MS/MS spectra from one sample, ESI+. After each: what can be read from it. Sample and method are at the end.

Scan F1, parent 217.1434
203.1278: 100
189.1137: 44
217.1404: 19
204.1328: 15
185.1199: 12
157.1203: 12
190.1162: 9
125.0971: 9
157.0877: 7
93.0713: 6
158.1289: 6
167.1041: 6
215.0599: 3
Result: [M+H]+ of C11H20O4; a weak lead is 10-Methoxy-10-oxodecanoic acid, COC(=O)CCCCCCCCC(=O)O or something close to it. This scan alone may not settle the call. Observed at 291 s.
Chance of each structure for C11H20O4 [M+H]+: Undecanedioic acid, O=C(O)CCCCCCCCCC(=O)O: 0.13; Dimethyl azelate, COC(=O)CCCCCCCC(=O)OC: 0.09; 10-Methoxy-10-oxodecanoic acid, COC(=O)CCCCCCCCC(=O)O: 0.06; other: 0.72

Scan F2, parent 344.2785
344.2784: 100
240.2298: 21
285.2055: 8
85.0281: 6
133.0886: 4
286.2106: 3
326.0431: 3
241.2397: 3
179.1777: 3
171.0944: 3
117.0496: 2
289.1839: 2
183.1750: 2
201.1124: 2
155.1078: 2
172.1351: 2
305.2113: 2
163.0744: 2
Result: Ion formula probably C19H38NO4+. Observed at 305 s.

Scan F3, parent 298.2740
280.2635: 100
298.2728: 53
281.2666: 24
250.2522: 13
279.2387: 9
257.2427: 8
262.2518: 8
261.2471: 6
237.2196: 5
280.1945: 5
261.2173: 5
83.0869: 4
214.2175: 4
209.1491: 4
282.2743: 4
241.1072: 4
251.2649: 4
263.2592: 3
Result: C18H36NO2+; most likely C18H35NO2 as [M+H]+. No structure assigned. This scan alone may not settle the call. Observed at 294 s.

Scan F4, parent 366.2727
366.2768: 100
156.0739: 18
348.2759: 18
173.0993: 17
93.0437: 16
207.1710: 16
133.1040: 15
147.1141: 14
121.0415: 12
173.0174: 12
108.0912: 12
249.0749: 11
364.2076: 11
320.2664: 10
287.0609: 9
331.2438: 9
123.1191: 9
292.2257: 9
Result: Ion formula probably C20H36N3O3+. This scan alone may not settle the call. Observed at 305 s.

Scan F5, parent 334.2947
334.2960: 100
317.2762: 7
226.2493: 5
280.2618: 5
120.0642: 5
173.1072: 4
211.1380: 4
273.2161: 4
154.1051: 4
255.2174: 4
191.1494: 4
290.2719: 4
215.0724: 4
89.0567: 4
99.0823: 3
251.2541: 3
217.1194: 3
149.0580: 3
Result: Ion formula probably C18H40NO4+. This scan alone may not settle the call. Observed at 303 s.

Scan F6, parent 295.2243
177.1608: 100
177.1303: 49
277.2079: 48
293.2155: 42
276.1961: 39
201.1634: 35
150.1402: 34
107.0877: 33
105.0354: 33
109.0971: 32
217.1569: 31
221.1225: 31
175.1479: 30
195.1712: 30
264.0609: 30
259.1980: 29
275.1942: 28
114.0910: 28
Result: The ion is C18H31O3+. This scan alone may not settle the call. Some main peaks are unassigned, so the spectrum may be mixed. Observed at 293 s.

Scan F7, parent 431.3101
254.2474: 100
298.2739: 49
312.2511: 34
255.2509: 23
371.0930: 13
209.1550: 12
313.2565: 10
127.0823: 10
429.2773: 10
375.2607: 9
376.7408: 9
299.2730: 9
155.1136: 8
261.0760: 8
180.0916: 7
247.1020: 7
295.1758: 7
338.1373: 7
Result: [M+H]+ of C22H42N2O6; a weak lead is CCCCCCCCCCCCCC(=O)N(CCO)CCN(CC(=O)O)CC(=O)O or something close to it. Class: Carboxylic acids and derivatives. This scan alone may not settle the call. Observed at 304 s.
Chance of each structure for C22H42N2O6 [M+H]+: CCCCCCCCCCCCCC(=O)N(CCO)CCN(CC(=O)O)CC(=O)O: 0.61; other: 0.39

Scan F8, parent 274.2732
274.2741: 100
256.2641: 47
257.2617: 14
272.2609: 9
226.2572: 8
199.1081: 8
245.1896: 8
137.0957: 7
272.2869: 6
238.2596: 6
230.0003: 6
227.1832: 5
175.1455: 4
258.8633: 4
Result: C16H36NO2+; most likely C16H35NO2 as [M+H]+. No structure assigned. Observed at 310 s.

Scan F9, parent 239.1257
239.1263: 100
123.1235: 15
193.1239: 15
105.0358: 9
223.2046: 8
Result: Ion formula probably C11H20NaO4+. This scan alone may not settle the call. Observed at 294 s.

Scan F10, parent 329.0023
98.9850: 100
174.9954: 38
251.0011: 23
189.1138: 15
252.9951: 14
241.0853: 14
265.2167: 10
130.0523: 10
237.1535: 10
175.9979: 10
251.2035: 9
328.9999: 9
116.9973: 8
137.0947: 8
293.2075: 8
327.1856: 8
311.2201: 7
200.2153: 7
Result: Peaks explained: 137.0947 C9H13O+, 98.9850 C2H4KO2+. Ion formula probably C10H14KN2O4S2+. Observed at 296 s.
Chance of each structure for C10H14N2O4S2 [M+K]+: sultiame, NS(=O)(=O)c1ccc(N2CCCCS2(=O)=O)cc1: 0.34; other: 0.66

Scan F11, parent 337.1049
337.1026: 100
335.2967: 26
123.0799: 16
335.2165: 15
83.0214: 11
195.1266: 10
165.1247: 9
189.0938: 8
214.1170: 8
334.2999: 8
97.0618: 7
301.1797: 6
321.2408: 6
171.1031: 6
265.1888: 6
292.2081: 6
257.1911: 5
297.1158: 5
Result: The ion is C18H18NaO5+. Another ion of the same compound would help confirm this. Observed at 302 s.

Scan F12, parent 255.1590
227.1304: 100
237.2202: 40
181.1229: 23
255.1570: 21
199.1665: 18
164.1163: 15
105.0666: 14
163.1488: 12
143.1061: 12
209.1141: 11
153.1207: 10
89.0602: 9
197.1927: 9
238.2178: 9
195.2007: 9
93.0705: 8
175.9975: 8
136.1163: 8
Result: Ion formula probably C14H23O4+. This scan alone may not settle the call. Some main peaks are unassigned, so the spectrum may be mixed. Observed at 297 s.

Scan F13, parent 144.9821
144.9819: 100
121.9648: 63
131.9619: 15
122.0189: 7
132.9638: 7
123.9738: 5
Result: Ion formula probably C5H2N2NaS+. This scan alone may not settle the call. Observed at 298 s.

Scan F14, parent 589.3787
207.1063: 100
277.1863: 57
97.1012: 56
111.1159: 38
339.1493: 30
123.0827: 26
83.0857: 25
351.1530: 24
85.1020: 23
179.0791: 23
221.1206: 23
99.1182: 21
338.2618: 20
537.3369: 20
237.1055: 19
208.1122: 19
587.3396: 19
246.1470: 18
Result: The ion is C28H61O8S2+. This scan alone may not settle the call. Observed at 291 s.

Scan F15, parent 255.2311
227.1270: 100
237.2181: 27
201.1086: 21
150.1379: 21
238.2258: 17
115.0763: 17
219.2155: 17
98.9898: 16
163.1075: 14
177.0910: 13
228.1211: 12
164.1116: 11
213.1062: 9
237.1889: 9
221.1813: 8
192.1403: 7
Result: C16H31O2+; most likely C16H30O2 as [M+H]+. No structure assigned. Some main peaks are unassigned, so the spectrum may be mixed. Observed at 296 s.

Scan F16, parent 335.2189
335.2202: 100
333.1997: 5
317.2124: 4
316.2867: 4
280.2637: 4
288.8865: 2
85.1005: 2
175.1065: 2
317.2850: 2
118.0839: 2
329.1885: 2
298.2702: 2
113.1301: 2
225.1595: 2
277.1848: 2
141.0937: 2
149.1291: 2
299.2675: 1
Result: Ion formula probably C18H32NaO4+. This scan alone may not settle the call. Observed at 292 s.

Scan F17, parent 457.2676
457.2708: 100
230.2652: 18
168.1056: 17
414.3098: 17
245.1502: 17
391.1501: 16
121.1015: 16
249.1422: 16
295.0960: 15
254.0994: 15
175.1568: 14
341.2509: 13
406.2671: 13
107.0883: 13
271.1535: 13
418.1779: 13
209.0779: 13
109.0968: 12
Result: Ion formula probably C24H38N2NaO5+. Another ion of the same compound would help confirm this. Observed at 309 s.

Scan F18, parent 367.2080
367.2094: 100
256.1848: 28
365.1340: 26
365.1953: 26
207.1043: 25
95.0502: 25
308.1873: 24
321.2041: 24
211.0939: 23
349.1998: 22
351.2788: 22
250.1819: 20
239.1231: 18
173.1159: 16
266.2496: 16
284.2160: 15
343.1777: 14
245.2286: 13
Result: Ion formula probably C18H32NaO6+. Another ion of the same compound would help confirm this. Observed at 311 s.

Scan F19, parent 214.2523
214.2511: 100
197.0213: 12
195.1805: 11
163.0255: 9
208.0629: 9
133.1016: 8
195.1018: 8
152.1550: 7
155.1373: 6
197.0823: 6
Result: Ion formula probably C14H32N+. Observed at 305 s.

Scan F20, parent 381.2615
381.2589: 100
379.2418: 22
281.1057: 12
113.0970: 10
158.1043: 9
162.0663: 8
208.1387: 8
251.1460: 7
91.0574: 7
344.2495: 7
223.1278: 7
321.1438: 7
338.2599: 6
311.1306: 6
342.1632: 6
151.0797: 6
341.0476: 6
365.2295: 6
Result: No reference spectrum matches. No confident formula. By mass alone: 113.0970 C7H13O+. Observed at 308 s.

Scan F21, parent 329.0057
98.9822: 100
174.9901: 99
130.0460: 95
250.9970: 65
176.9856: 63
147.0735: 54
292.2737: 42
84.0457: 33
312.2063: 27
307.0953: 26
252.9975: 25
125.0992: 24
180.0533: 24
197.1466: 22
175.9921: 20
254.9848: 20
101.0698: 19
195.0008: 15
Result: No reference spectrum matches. No confident formula. By mass alone: 101.0698 C4H9N2O+. Observed at 298 s.

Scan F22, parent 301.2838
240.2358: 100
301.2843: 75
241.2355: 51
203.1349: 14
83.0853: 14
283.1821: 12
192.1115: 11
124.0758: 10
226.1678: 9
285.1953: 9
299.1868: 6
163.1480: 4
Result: The ion is C17H37N2O2+. This scan alone may not settle the call. Some main peaks are unassigned, so the spectrum may be mixed. Observed at 290 s.

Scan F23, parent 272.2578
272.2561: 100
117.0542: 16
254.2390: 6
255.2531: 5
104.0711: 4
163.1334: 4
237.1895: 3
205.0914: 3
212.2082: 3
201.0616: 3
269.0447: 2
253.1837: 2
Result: C16H34NO2+; most likely C16H33NO2 as [M+H]+. No structure assigned. Observed at 292 s.

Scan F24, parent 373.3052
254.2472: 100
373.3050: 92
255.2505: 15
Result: [M+H]+ of C20H40N2O4; a weak lead is CCCCCCCCCCCCCC(=O)NCCN(CCO)CC(=O)O or something close to it. Observed at 309 s.
Chance of each structure for C20H40N2O4 [M+H]+: CCCCCCCCCCCCCC(=O)NCCN(CCO)CC(=O)O: 0.60; other: 0.40

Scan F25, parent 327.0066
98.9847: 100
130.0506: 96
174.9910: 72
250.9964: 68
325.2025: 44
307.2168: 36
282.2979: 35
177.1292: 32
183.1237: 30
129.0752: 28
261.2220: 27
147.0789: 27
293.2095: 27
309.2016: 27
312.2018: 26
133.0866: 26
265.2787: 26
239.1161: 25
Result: Ion formula probably C9H19Cl3O4P+. Some main peaks are unassigned, so the spectrum may be mixed. Observed at 298 s.

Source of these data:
Sample origin: Homo sapiens
MS platform: maXis
Study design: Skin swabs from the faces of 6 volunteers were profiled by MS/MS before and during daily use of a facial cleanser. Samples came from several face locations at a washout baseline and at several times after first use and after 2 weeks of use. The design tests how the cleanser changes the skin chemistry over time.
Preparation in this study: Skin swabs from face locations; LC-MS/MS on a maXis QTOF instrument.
Sample: treatment: Colgate facial cleanser; material: facial skin swab; time: day 14, 88 hours after use
Title: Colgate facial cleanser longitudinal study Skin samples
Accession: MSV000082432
